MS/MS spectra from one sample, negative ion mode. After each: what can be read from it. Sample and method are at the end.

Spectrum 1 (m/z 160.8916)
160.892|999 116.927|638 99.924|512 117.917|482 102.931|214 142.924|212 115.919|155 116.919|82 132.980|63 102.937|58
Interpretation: Reads as inorganic or metal-containing ion. The spectrum may be mixed. Elutes at 0.6 min. Collision energy 21.5.

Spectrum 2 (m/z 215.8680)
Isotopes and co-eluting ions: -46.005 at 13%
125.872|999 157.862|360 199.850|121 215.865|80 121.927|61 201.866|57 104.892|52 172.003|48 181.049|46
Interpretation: Reads as inorganic or metal-containing ion. Elutes at 0.7 min. Collision energy 21.5.

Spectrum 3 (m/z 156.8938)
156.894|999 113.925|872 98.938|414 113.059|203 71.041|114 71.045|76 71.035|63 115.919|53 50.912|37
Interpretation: Reads as inorganic or metal-containing ion. The spectrum may be mixed. Elutes at 0.7 min. Collision energy 21.5.

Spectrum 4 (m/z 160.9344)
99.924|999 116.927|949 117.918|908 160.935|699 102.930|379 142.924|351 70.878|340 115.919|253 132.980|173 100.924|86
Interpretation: Reads as inorganic or metal-containing ion. The spectrum may be mixed. Elutes at 0.6 min. Collision energy 21.5.

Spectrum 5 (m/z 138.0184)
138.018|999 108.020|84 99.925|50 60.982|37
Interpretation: Reads as inorganic or metal-containing ion. This scan alone may not settle the call. Elutes at 0.7 min. Collision energy 21.5.

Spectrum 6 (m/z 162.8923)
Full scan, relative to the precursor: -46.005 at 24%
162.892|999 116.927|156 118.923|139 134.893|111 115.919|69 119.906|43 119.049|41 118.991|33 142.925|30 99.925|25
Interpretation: Reads as inorganic or metal-containing ion. Elutes at 0.6 min. Collision energy 21.5.

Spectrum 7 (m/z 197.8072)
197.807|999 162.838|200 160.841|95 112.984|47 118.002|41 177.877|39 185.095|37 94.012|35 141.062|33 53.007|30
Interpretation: Reads as inorganic or metal-containing ion. Elutes at 0.7 min. Collision energy 21.5.

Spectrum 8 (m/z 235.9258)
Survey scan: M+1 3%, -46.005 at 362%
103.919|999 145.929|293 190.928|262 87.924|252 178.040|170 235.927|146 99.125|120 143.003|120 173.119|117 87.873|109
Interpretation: Reads as inorganic or metal-containing ion. Elutes at 0.6 min. Collision energy 21.5.

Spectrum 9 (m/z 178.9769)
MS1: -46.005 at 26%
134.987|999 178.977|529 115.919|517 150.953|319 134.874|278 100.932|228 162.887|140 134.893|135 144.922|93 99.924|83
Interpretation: Reads as inorganic or metal-containing ion. Elutes at 0.7 min. Collision energy 21.5.

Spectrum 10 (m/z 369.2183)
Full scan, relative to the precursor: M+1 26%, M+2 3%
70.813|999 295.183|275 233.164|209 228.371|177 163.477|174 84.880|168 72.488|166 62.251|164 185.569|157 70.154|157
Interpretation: Tentative composition C22H29N2O3-. This scan alone may not settle the call. Some main peaks are unassigned, so the spectrum may be mixed. Elutes at 0.6 min. Collision energy 21.5.

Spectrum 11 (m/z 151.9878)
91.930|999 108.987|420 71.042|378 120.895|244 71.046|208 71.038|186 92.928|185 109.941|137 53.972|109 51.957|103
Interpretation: Reads as inorganic or metal-containing ion. Elutes at 0.7 min. Collision energy 21.5.

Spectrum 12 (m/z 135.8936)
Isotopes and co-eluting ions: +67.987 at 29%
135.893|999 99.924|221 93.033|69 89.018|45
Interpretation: Reads as inorganic or metal-containing ion. This scan alone may not settle the call. Elutes at 0.7 min. Collision energy 21.5.

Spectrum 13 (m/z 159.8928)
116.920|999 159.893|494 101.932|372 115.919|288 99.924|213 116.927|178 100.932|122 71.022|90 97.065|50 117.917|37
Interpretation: Reads as inorganic or metal-containing ion. The spectrum may be mixed. Elutes at 0.6 min. Collision energy 21.5.

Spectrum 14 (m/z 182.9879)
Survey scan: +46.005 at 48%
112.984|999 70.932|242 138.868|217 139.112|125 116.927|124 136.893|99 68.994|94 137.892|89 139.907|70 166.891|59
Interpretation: Reads as inorganic or metal-containing ion. Elutes at 0.7 min. Collision energy 21.5.

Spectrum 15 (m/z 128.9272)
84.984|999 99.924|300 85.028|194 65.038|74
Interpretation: Reads as inorganic or metal-containing ion. The spectrum may be mixed. Elutes at 0.6 min. Collision energy 21.5.

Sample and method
Organism or sample type: Solanum lycopersicum
MS platform: Thermo Q Exactive Plus Orbitrap
Study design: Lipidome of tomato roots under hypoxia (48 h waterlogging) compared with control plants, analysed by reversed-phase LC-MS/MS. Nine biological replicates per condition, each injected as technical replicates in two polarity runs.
Material: roots
Treatment: control (no waterlogging)
Strain: Moneymaker
Method: C30 reversed phase, negative mode
Extract: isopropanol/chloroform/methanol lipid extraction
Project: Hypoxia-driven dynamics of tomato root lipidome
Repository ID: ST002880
